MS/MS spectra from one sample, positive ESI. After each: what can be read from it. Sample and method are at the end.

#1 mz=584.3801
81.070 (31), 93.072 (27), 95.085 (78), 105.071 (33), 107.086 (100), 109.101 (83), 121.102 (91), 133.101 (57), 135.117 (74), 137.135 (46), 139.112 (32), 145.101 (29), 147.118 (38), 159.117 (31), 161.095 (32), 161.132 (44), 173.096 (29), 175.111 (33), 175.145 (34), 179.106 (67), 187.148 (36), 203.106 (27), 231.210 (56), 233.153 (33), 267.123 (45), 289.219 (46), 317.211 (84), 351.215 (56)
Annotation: Small ions: 145.101 C11H13+, 107.086 C8H11+, 105.071 C8H9+, 95.085 C7H11+, 81.070 C6H9+. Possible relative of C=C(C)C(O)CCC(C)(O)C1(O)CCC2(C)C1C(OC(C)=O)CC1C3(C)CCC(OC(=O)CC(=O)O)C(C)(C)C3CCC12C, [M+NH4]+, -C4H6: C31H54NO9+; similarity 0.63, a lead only. Retention time: 4.1 min.

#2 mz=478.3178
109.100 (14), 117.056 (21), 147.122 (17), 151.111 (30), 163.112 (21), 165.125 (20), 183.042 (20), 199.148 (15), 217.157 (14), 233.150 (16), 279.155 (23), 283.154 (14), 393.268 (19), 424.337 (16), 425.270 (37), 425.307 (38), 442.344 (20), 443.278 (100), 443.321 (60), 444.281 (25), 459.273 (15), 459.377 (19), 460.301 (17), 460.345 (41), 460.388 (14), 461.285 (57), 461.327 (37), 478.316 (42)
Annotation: Peaks explained: 443.278 C27H39O5+, 425.270 C27H37O4+, 283.154 C15H23O5+, 163.112 C11H15O+, 151.111 C10H15O+, 117.056 C5H9O3+. Ion formula probably C27H44NO6+. Retention time: 4.2 min.

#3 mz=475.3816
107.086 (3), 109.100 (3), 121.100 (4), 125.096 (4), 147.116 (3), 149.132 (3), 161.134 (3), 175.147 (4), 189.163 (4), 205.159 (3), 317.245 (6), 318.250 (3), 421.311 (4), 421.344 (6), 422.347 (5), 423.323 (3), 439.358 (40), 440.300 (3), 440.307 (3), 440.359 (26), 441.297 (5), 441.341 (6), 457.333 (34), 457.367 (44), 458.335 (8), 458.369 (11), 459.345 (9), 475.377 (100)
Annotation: Assigned ions: 457.367 C30H49O3+, 439.358 C30H47O2+, 125.096 C8H13O+. Ion formula probably C30H51O4+. Retention time: 4.2 min.

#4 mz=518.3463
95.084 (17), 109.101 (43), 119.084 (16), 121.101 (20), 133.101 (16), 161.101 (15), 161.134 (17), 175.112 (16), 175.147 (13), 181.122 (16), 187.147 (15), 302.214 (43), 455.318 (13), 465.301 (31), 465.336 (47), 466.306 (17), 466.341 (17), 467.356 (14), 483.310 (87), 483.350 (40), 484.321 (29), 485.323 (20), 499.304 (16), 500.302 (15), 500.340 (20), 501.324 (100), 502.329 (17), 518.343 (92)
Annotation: Precursor loses H2O + NH3 to 483.310. Small ions: 109.101 C8H13+. Retention time: 4.2 min.

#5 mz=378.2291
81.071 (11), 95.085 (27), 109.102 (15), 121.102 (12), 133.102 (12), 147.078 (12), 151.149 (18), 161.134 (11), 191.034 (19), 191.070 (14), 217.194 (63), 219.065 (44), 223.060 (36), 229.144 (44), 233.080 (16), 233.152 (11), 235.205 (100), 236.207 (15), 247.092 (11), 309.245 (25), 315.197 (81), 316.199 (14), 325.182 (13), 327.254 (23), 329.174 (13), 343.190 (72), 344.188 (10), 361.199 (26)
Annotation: Fragments: 343.190 C21H27O4+, 315.197 C20H27O3+, 235.205 C16H27O+. Ion formula probably C21H32NO5+. Estimated probability 0.81. Retention time: 4.2 min.

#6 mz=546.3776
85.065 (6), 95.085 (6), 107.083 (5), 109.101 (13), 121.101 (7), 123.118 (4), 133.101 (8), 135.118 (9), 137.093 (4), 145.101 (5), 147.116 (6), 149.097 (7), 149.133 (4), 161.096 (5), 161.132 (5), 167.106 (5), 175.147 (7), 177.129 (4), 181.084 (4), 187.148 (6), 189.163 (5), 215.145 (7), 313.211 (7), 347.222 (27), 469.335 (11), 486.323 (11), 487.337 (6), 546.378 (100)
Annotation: Small ions: 149.097 C10H13O+, 109.101 C8H13+. Retention time: 4.2 min.

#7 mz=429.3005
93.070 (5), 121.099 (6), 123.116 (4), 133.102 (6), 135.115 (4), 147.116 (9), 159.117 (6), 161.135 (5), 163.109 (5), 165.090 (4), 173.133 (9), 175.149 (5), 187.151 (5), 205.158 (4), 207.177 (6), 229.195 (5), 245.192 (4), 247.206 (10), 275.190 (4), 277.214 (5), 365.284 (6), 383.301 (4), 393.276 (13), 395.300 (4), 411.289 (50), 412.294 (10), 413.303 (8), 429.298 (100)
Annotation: Precursor loses H2O to 411.289, CH2O2 + H2O to 365.284. Main product ions: 411.289 C27H39O3+, 247.206 C17H27O+, 173.133 C13H17+. Ion formula probably C27H41O4+. Estimated probability 0.83. Retention time: 4.3 min.

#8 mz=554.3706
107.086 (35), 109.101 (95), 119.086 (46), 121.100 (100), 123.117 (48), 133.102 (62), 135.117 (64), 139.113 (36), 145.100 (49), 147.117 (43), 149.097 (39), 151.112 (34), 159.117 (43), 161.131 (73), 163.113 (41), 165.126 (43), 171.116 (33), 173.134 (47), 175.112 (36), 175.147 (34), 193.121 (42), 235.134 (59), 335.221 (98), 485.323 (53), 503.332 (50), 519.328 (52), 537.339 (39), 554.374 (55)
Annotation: Fragment formulas: 335.221 C20H31O4+, 235.134 C14H19O3+, 163.113 C11H15O+, 149.097 C10H13O+, 119.086 C9H11+, 109.101 C8H13+. Ion formula probably C30H52NO8+. Estimated probability 0.80. Retention time: 4.4 min.

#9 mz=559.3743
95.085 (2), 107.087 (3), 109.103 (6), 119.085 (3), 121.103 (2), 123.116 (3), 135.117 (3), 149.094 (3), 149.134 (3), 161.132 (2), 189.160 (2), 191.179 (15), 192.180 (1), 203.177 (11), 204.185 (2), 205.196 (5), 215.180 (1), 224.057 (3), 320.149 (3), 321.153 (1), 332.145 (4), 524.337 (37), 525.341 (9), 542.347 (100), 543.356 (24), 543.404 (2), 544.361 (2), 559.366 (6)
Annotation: Precursor loses NH3 to 542.347, H2O + NH3 to 524.337. Ion formula probably C32H51N2O6+. This ion alone may not settle the call. Estimated probability 0.77. Retention time: 4.4 min.

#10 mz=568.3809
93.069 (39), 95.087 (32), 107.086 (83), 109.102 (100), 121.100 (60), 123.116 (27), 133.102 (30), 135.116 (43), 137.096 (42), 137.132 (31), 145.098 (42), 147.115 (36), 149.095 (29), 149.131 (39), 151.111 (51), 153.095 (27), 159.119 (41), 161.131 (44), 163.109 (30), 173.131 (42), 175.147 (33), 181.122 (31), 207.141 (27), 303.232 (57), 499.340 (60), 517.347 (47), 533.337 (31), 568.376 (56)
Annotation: Small ions: 109.102 C8H13+, 107.086 C8H11+, 95.087 C7H11+, 93.069 C7H9+. Retention time: 4.5 min.

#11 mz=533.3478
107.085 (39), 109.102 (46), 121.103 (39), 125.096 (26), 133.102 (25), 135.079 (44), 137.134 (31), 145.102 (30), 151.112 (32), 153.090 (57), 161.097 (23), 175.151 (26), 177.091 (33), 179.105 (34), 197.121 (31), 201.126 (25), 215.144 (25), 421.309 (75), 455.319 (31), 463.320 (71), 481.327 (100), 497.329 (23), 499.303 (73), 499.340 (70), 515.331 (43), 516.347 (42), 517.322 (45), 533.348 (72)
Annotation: Precursor loses 2 H2O to 497.329. Small ions: 145.102 C11H13+, 137.134 C10H17+, 109.102 C8H13+. Retention time: 4.5 min.

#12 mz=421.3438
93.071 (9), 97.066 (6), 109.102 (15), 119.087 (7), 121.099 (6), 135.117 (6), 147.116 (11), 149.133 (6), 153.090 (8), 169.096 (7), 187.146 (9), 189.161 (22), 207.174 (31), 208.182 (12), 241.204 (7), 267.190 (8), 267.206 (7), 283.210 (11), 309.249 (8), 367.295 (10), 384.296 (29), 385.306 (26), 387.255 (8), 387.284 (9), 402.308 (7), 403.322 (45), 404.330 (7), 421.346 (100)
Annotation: Small ions: 119.087 C9H11+, 109.102 C8H13+, 97.066 C6H9O+, 93.071 C7H9+. Retention time: 4.5 min.

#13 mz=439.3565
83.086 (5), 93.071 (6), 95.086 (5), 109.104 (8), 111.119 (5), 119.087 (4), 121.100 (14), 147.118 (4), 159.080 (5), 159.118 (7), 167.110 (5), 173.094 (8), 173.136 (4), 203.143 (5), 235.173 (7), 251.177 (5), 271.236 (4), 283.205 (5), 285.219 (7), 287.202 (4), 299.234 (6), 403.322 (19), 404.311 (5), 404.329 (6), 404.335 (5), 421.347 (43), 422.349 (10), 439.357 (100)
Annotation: Precursor loses H2O to 421.347. Assigned ions: 421.347 C30H45O+, 93.071 C7H9+, 83.086 C6H11+. Ion formula probably C30H47O2+. Retention time: 4.5 min.

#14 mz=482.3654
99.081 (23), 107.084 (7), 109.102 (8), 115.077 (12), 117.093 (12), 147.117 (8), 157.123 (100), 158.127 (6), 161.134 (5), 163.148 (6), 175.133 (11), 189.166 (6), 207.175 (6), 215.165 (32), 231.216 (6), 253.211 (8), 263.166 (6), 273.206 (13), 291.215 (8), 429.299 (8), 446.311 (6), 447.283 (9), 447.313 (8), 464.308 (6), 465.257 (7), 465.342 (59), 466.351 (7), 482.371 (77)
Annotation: Precursor loses NH3 to 465.342. Small ions: 109.102 C8H13+, 99.081 C6H11O+. Tentative formulas, best first: C28H52NO3S+ (score 0.44, explains 60%). Retention time: 4.6 min.

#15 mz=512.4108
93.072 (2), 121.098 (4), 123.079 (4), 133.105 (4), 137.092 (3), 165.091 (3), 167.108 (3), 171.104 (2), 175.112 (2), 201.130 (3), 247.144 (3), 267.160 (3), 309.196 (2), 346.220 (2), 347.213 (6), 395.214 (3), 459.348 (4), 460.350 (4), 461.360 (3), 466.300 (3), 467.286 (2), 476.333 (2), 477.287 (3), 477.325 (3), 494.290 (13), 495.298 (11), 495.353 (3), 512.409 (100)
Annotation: Small ions: 167.108 C10H15O2+. Retention time: 4.6 min.

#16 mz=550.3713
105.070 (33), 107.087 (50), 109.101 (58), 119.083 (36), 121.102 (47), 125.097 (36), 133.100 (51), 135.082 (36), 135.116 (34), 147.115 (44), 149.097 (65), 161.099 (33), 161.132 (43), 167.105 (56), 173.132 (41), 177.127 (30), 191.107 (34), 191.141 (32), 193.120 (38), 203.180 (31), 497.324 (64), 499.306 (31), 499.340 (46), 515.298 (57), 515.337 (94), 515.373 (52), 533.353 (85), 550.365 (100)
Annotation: Precursor loses H2O + NH3 to 515.337. Small ions: 125.097 C8H13O+, 109.101 C8H13+, 107.087 C8H11+, 105.070 C8H9+. Retention time: 4.6 min.

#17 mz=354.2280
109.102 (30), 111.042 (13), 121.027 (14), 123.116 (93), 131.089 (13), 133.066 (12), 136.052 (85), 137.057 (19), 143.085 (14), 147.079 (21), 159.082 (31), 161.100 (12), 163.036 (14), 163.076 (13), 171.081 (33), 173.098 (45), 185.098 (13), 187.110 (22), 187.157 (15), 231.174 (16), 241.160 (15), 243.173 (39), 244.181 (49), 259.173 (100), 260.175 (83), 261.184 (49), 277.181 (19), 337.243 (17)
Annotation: Ion formula probably C19H32NO5+. A better scan would help confirm this. Retention time: 4.6 min.

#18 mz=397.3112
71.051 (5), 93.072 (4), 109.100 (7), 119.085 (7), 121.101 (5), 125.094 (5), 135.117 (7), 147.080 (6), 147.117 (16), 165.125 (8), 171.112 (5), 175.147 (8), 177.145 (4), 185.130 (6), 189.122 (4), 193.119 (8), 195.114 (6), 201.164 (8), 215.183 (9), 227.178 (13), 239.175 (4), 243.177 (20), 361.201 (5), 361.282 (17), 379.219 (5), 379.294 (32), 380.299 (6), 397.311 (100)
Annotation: Fragments: 243.177 C17H23O+, 201.164 C15H21+. Ion formula C27H41O2+; adduct and structure open. Retention time: 4.6 min.

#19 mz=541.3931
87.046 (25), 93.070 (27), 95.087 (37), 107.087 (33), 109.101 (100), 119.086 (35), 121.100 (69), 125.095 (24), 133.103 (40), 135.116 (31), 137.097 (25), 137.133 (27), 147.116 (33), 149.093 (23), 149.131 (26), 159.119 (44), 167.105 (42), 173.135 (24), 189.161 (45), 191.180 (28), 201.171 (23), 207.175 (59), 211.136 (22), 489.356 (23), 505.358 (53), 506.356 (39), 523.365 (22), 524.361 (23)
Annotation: Precursor loses H2O + NH3 to 506.356. Small ions: 137.133 C10H17+, 119.086 C9H11+, 107.087 C8H11+, 93.070 C7H9+. Retention time: 4.7 min.

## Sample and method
Source given for the study: eudicotyledons
MS platform: Maxis II q-TOF
Preparation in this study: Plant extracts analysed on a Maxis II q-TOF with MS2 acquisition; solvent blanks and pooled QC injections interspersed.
Dataset: Various plant parts
